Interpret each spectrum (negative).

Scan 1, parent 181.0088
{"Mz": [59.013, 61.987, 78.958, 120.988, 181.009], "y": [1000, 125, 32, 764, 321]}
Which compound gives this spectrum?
Tentative formulas, best first: C5H10O3PS- 0.20. Losses from the precursor: C2H4O2 to 120.988. By mass alone: 59.013 C2H3O2-.

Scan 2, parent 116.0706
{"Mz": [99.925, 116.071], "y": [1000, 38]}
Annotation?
Ion formula C5H10NO2-; adduct and structure open. A better scan would help confirm this. Some main peaks are unassigned, so the spectrum may be mixed.

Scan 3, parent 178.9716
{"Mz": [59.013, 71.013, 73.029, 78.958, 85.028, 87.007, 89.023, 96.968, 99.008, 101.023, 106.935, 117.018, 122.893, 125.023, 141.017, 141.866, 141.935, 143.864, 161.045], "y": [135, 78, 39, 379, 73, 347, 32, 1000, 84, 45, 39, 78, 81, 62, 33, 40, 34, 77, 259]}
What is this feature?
Likely salt cluster ion: C2H5O6PNa-. (p = 0.95).

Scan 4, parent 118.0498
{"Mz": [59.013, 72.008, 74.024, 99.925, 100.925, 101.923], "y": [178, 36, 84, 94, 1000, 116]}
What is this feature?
C4H8NO3-; most likely C4H9NO3 as [M-H]-. No structure assigned.

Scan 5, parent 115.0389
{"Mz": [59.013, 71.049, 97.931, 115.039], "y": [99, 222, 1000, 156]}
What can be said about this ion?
C5H7O3-; most likely C5H8O3 as [M-H]-. No structure assigned.

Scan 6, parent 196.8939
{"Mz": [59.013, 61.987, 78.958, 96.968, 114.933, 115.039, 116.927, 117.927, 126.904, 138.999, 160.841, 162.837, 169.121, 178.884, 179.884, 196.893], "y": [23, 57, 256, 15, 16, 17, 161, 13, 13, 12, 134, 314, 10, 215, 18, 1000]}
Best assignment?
Reads as inorganic or metal-containing ion. (p = 0.80).

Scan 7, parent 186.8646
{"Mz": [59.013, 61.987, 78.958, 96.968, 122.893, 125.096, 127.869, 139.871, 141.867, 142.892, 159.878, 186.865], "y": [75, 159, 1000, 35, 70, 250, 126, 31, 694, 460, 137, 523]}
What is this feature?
Reads as inorganic or metal-containing ion. (p = 0.80).

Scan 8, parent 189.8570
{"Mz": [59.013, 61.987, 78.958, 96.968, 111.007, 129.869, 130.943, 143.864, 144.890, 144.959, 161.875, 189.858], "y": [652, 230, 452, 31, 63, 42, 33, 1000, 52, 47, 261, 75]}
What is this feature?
Unknown.

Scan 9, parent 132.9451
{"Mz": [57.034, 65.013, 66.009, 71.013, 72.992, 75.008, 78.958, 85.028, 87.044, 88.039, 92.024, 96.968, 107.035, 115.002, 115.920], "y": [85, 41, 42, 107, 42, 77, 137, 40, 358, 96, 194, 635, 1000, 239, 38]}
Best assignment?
Losses from the precursor: HCl to 96.968.

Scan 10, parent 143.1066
{"Mz": [57.034, 59.013, 61.017, 61.987, 69.033, 71.013, 71.049, 73.028, 81.034, 83.049, 85.028, 87.007, 87.044, 95.049, 97.029, 97.064, 98.999, 99.044, 99.080, 99.924, 100.076, 100.979, 102.055, 113.023, 125.023, 125.059, 127.868, 143.106], "y": [42, 120, 25, 91, 25, 45, 32, 29, 18, 48, 45, 24, 40, 18, 14, 109, 127, 31, 103, 18, 16, 50, 22, 35, 32, 108, 31, 1000], "assignment": ["C3H5O-", "C2H3O2-", "", "", "C4H5O-", "C3H3O2-", "C4H7O-", "C3H5O2-", "C5H5O-", "C5H7O-", "C4H5O2-", "", "C4H7O2-", "C6H7O-", "", "C6H9O-", "", "C5H7O2-", "C6H11O-", "", "", "", "", "", "", "", "", "C8H15O2- (precursor)"]}
Which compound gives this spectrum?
Ion formula C8H15O2-; adduct and structure open. (p = 1.00).

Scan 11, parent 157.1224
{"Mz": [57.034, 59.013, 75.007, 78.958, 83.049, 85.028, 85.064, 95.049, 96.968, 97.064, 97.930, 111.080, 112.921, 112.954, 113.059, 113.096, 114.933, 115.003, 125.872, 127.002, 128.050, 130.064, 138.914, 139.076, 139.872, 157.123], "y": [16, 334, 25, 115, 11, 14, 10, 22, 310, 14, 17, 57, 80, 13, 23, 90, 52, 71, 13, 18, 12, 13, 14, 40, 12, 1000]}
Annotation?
C9H17O2-; most likely C9H18O2 as [M-H]-. No structure assigned.

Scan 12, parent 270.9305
{"Mz": [59.013, 78.958, 111.019, 166.920, 168.900, 188.863, 210.909], "y": [37, 1000, 40, 55, 100, 108, 357], "assignment": ["", "O3P-", "", "C2O5PS-", "", "", "C3O7PS-"]}
Best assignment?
Ion formula probably C5H4O9PS-. (p = 0.57).

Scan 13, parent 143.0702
{"Mz": [57.034, 59.013, 61.017, 61.987, 69.033, 71.013, 71.049, 73.029, 79.956, 81.034, 83.049, 85.028, 87.044, 95.049, 97.029, 97.065, 99.000, 99.044, 99.080, 100.040, 100.075, 100.979, 101.023, 113.023, 125.023, 125.059, 127.868, 143.071], "y": [127, 401, 62, 205, 106, 179, 123, 110, 93, 57, 151, 180, 158, 53, 54, 380, 485, 81, 331, 82, 73, 146, 47, 75, 159, 258, 74, 1000], "assignment": ["C3H5O-", "C2H3O2-", "", "", "C4H5O-", "C3H3O2-", "C4H7O-", "C3H5O2-", "", "C5H5O-", "C5H7O-", "C4H5O2-", "C4H7O2-", "C6H7O-", "C5H5O2-", "C6H9O-", "", "C5H7O2-", "C6H11O-", "", "", "", "C4H5O3-", "C5H5O3-", "", "C7H9O2-", "", "C7H11O3- (precursor)"]}
What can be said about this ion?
Ion formula C7H11O3-; adduct and structure open. (p = 1.00).

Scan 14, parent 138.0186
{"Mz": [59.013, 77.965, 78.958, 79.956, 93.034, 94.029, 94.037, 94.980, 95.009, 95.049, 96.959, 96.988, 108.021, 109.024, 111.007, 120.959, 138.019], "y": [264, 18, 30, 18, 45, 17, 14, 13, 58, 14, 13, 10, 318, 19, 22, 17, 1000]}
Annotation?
C6H4NO3-; most likely C6H5NO3 as [M-H]-. No structure assigned.

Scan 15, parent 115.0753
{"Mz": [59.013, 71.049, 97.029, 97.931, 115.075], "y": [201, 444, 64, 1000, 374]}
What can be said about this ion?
Ion formula probably C6H11O2-. This spectrum alone may not be enough to confirm it.

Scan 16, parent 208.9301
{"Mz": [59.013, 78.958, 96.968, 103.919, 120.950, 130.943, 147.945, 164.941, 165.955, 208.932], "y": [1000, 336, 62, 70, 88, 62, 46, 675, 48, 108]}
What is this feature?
Reads as inorganic or metal-containing ion. (p = 0.80).

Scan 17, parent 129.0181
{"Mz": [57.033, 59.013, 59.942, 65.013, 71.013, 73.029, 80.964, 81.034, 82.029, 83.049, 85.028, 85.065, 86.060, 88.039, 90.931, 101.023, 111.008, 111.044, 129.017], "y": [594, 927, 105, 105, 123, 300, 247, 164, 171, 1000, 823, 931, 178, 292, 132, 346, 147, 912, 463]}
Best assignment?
Ion formula C5H5O4-; adduct and structure open.

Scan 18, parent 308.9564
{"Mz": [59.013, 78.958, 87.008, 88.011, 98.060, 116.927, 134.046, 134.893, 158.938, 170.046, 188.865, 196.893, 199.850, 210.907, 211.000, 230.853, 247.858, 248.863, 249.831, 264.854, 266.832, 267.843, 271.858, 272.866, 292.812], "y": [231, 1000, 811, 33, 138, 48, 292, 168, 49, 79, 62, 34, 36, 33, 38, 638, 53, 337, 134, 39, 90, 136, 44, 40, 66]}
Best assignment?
By mass alone: 87.008 C3H3O3-, 59.013 C2H3O2-.

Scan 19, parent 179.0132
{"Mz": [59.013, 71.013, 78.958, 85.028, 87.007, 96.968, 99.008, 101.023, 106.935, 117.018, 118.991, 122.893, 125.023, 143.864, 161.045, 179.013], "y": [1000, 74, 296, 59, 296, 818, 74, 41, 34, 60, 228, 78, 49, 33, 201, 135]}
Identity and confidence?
Losses from the precursor: C2H4O2 to 118.991. By mass alone: 99.008 C4H3O3-, 87.007 C3H3O3-, 85.028 C4H5O2-, 71.013 C3H3O2-, 59.013 C2H3O2-.

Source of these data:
Species named by the depositors: Rattus norvegicus
MS platform: Thermo Q Exactive HF-X Orbitrap
Method: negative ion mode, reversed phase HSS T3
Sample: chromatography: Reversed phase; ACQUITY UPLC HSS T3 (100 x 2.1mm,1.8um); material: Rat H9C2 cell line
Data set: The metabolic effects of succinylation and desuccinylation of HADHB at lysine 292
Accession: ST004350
